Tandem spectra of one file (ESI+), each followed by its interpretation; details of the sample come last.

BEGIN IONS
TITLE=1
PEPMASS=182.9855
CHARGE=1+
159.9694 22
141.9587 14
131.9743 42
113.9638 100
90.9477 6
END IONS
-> Likely inorganic or metal-containing ion. Confidence 0.80. It comes off at 54 s.

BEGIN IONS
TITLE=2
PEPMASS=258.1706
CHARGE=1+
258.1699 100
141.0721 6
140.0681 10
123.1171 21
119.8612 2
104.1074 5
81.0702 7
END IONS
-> Fragments with one fitting formula: 123.1171 C9H15+, 104.1074 C5H14NO+, 81.0702 C6H9+. Commonly read as 104.1074 (choline), though other structures fit. It comes off at 57 s.

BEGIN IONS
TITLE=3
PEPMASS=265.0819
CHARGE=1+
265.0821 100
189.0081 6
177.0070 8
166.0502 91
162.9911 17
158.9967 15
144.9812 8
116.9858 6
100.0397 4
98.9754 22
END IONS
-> Reads as calcium adduct ion (CaC6H17N4O5+). Confidence 0.54. It comes off at 57 s.

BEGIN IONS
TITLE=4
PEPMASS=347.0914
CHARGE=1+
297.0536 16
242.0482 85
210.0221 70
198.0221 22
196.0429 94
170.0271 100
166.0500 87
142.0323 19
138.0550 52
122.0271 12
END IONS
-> Ion C13H19N2O7S+, likely [M+H]+ of C13H18N2O7S; structure open. Confidence 0.86. It comes off at 60 s.
Fragment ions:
- m/z 122.0271 C3H8NO2S+
- m/z 138.0550 C7H8NO2+
- m/z 142.0323 C6H8NOS+
- m/z 166.0500 C8H8NO3+
- m/z 170.0271 C7H8NO2S+
- m/z 196.0429 C9H10NO2S+
- m/z 198.0221 C8H8NO3S+
- m/z 210.0221 C9H8NO3S+
- m/z 242.0482 C10H12NO4S+
- m/z 297.0536 C12H13N2O5S+ loss of CH6O2

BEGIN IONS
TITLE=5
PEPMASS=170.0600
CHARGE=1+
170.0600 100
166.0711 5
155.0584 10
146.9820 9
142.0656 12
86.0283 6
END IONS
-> Ion C11H8NO+, likely [M+H]+ of C11H7NO; structure open. It comes off at 61 s.

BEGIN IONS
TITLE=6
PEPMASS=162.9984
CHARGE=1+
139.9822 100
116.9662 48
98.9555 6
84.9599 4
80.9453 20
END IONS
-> Likely inorganic or metal-containing ion. Confidence 0.80. It comes off at 62 s.

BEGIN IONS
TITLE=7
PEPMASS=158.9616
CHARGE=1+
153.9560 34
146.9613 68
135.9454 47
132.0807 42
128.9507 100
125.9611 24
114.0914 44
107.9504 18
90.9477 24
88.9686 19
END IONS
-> Likely inorganic or metal-containing ion. Confidence 0.80. It comes off at 63 s.

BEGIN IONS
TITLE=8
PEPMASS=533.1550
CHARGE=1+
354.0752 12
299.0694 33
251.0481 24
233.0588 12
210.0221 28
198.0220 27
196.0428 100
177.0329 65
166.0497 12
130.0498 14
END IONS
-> Ion C20H29N4O11S+, likely [M+H]+ of C20H28N4O11S; structure open. Likely class: Carboxylic acids and derivatives. Confidence 0.81. It comes off at 65 s.
Fragment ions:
- m/z 130.0498 C5H8NO3+
- m/z 166.0497 C8H8NO3+
- m/z 196.0428 C9H10NO2S+
- m/z 198.0220 C8H8NO3S+
- m/z 210.0221 C9H8NO3S+
- m/z 299.0694 C12H15N2O5S+
- m/z 354.0752 C14H16N3O6S+

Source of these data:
Species: Zea mays, Bacillus subtilis
Acquired on: Q-Exactive
Preparation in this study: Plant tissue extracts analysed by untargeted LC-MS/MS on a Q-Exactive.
Sample metadata: material: root; time: time point T4
Project: Corn Time Laps II
MassIVE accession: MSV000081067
